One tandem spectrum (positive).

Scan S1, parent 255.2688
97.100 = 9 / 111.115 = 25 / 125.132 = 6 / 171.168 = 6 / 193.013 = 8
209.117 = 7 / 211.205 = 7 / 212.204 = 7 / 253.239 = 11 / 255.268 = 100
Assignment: Tentative composition C17H35O+. Estimated probability 0.51. Elutes at 10.4 min.
Peak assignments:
- 97.100 C7H13+
- 111.115 C8H15+
- 125.132 C9H17+
- 211.205 C14H27O+
- 255.268 C17H35O+ (precursor)

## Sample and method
Organism or sample type: Cyanobacteria
Acquired on: maXis
Preparation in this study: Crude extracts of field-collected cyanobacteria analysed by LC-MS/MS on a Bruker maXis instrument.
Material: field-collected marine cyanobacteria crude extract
Method: maXis LC-MS/MS
Project: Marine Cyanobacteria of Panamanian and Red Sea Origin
Keywords: cyanobacteria
